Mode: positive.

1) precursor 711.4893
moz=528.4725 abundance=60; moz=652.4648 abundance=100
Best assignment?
Ion formula probably C42H67N2O7+. This ion alone may not settle the call. It comes off at 324 s.

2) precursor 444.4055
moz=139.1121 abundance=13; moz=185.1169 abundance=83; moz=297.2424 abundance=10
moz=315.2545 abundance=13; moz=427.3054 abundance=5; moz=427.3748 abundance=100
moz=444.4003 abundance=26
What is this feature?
Ion formula probably C26H54NO4+. This ion alone may not settle the call. It comes off at 328 s.

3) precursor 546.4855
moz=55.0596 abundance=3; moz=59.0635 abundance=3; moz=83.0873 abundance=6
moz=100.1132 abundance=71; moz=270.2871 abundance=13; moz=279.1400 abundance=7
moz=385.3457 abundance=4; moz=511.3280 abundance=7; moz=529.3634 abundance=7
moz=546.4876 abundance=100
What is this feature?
Candidate ion formulas, none certain: C35H64NO3+, score 0.42. By mass alone: 100.1132 C6H14N+. It comes off at 328 s.

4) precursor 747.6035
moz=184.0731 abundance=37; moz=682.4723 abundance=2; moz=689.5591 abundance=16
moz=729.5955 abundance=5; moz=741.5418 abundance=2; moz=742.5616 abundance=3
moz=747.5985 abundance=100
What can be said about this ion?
Candidate ion formulas, none certain: C41H84N2O7P+, score 0.13. Mass differences fit H2O to 729.5955. It comes off at 329 s.

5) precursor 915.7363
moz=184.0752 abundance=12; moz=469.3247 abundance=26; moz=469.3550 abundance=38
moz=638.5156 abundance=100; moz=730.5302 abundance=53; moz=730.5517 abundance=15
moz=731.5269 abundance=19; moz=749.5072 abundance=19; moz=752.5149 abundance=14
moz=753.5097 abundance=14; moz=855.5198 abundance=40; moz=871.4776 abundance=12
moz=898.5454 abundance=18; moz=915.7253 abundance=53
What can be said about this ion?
Ion formula probably C58H100NaO6+. A better scan would help confirm this. It comes off at 330 s.

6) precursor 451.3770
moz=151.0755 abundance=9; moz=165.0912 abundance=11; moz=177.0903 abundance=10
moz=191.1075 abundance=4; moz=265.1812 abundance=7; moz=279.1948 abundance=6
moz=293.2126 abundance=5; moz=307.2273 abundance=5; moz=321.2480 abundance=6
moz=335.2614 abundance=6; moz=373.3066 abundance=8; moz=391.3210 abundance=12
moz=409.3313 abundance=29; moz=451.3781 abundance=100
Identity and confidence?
Ion formula probably C28H51O4+. A better scan would help confirm this. (p = 0.75). It comes off at 330 s.
Annotated peaks: 451.3781: precursor; 409.3313: C25H45O4+ loss of C3H6; 391.3210: C25H43O3+ loss of C3H8O; 307.2273: C19H31O3+ loss of C9H20O; 293.2126: C18H29O3+ loss of C10H22O; 279.1948: C17H27O3+ loss of C11H24O; 265.1812: C16H25O3+ loss of C12H26O; 191.1075: C12H15O2+; 177.0903: C11H13O2+; 165.0912: C10H13O2+; 151.0755: C9H11O2+

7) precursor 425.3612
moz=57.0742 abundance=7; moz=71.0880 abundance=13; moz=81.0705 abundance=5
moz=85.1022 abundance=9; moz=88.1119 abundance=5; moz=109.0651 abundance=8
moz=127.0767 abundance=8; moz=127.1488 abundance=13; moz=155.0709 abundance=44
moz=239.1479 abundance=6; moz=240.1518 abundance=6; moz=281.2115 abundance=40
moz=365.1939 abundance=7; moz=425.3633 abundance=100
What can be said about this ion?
Likely DINCH, CC(C)CCCCCCOC(=O)C1CCCCC1C(=O)OCCCCCCC(C)C (C26H48O4, [M+H]+). Likely class: Fatty Acyls. (p = 0.73). It comes off at 333 s.
Annotated peaks: 425.3633: precursor; 281.2115: C17H29O3+ loss of C9H20O; 155.0709: C8H11O3+; 127.1488: C9H19+; 127.0767: C7H11O2+; 109.0651: C7H9O+; 85.1022: C6H13+; 81.0705: C6H9+
Structure candidates for C26H48O4 [M+H]+, most likely first: DINCH, CC(C)CCCCCCOC(=O)C1CCCCC1C(=O)OCCCCCCC(C)C 0.73; bis(3,5,5-trimethylhexyl) cyclohexane-1,2-dicarboxylate, CC(CCOC(=O)C1CCCCC1C(=O)OCCC(C)CC(C)(C)C)CC(C)(C)C 0.09; none of these 0.18

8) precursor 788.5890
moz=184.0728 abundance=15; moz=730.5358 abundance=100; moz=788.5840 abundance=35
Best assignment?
Ion formula probably C42H83N3O8P+. (p = 0.58). It comes off at 335 s.
Annotated peaks: 788.5840: precursor; 730.5358: C40H77NO8P+ loss of C2H6N2
Structure candidates for C42H82N3O8P [M+H]+, most likely first: CCCCCCCCCCCCCCCC(=O)OCC(COP(=O)([O-])OCC[N+](C)(C)C)OC(=O)CCCCCCCCCCCCC1(CCCC)N=N1 0.14; CCCCCCCCCCCCCCCCCC(=O)OCC(COP(=O)([O-])OCC[N+](C)(C)C)OC(=O)CCCCCCCCCCC1(CCCC)N=N1 0.05; CCCCCCCCCCCCCCCCCC(=O)OCC(COP(=O)([O-])OCC[N+](C)(C)C)OC(=O)CCCCC1(CCCCCCCCCC)N=N1 0.03; none of these 0.78

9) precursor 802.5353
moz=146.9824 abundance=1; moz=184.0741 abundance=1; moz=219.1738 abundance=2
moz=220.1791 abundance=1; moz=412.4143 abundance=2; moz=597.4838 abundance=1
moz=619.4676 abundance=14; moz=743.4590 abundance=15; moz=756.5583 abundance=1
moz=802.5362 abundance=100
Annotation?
Likely the lipid PC 36:5 (C44H78NO8P, [M+Na]+). (p = 0.85). It comes off at 338 s.
Annotated peaks: 802.5362: precursor; 743.4590: C41H69NaO8P+ loss of C3H9N; 412.4143: C26H54NO2+; 146.9824: C2H5NaO4P+

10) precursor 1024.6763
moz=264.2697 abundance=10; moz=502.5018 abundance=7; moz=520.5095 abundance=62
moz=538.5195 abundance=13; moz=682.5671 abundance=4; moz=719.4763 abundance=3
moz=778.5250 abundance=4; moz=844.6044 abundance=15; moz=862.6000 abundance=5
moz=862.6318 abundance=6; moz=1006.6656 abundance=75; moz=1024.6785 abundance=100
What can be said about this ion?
[M+H]+ of C52H97NO18; a weak lead is iGb3Cer d18:1/16:0, CCCCCCCCCCCCCC=CC(O)C(COC1OC(CO)C(OC2OC(CO)C(O)C(OC3OC(CO)C(O)C(O)C3O)C2O)C(O)C1O)NC(=O)CCCCCCCCCCCCCCC or something close to it. Likely class: Sphingolipids. (p = 0.53). It comes off at 340 s.
Annotated peaks: 1024.6785: precursor; 1006.6656: C52H96NO17+ loss of H2O; 862.6318: C46H88NO13+ loss of C6H10O5; 862.6000: C49H84NO11+ loss of C3H14O7; 844.6044: C42H86NO15+ loss of C10H12O3; 719.4763: C34H71O15+; 682.5671: C40H76NO7+; 502.5018: C34H64NO+; 264.2697: C18H34N+
Structure candidates for C52H97NO18 [M+H]+, most likely first: CCCCCCCCCCCCCC=CC(O)C(COC1OC(CO)C(OC2OC(CO)C(OC3OC(CO)C(O)C(O)C3O)C(O)C2O)C(O)C1O)NC(=O)CCCCCCCCCCCCCCC 0.27; iGb3Cer d18:1/16:0, CCCCCCCCCCCCCC=CC(O)C(COC1OC(CO)C(OC2OC(CO)C(O)C(OC3OC(CO)C(O)C(O)C3O)C2O)C(O)C1O)NC(=O)CCCCCCCCCCCCCCC 0.07; CCCCCCCCCCCCCC=CC(O)C(COC1OC(COC2OC(COC3OC(CO)C(O)C(O)C3O)C(O)C(O)C2O)C(O)C(O)C1O)NC(=O)CCCCCCCCCCCCCCC 0.04; none of these 0.62

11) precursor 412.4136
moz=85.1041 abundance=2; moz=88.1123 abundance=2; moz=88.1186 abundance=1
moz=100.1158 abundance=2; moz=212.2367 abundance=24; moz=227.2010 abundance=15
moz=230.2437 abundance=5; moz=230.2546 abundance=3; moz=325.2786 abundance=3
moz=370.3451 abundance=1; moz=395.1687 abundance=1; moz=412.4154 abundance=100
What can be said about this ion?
Likely formula C26H53NO2 ([M+H]+, ion C26H54NO2+). Likely class: Fatty Acyls. A better scan would help confirm this. (p = 0.90). It comes off at 340 s.
Annotated peaks: 412.4154: precursor; 227.2010: C14H27O2+ loss of C12H27N; 212.2367: C14H30N+; 88.1123: C5H14N+
Structure candidates for C26H53NO2 [M+H]+, most likely first: N-dodecyl-N-(2-hydroxyethyl)dodecanamide, CCCCCCCCCCCCN(CCO)C(=O)CCCCCCCCCCC 0.16; CCCCCCCCCCCCNCCOC(=O)CCCCCCCCCCC (in silico) 0.05; none of these 0.79

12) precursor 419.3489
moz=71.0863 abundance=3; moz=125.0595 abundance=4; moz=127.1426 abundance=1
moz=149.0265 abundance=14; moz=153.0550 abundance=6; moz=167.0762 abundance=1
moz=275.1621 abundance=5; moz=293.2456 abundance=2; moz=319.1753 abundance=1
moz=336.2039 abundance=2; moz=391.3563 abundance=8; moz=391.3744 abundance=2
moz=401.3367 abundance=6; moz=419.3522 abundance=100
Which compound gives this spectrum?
Mass differences fit CO to 391.3563. By mass alone: 71.0863 C5H11+. It comes off at 341 s.

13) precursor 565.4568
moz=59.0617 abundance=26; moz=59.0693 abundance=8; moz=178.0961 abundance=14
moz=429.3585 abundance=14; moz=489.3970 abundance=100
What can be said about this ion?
Candidate ion formulas, none certain: C33H61N2O5+, score 0.17. It comes off at 341 s.

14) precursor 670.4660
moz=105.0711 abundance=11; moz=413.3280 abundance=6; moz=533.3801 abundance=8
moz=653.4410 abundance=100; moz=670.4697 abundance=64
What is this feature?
[M+NH4]+ of C40H60O7; a weak lead is CCCCCCCCCCCCCCCCCC(=O)OCC(O)C1OC(c2ccc(C)cc2)OC2COC(c3ccc(C)cc3)OC21 or something close to it. (p = 0.59). It comes off at 341 s.
Annotated peaks: 670.4697: precursor; 653.4410: C40H61O7+ loss of NH3; 413.3280: C24H45O5+; 105.0711: C8H9+
Structure candidates for C40H60O7 [M+NH4]+, most likely first: CCCCCCCCCCCCCCCCCC(=O)OCC(O)C1OC(c2ccc(C)cc2)OC2COC(c3ccc(C)cc3)OC21 0.59; none of these 0.41

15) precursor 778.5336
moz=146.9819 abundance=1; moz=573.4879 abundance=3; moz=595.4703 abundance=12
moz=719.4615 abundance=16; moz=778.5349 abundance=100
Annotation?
Ion formula probably C42H78NNaO8P+. (p = 0.51). It comes off at 342 s.
Annotated peaks: 778.5349: precursor; 719.4615: C39H69NaO8P+ loss of C3H9N; 146.9819: C2H5NaO4P+

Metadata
Run type: pooled QC
Method: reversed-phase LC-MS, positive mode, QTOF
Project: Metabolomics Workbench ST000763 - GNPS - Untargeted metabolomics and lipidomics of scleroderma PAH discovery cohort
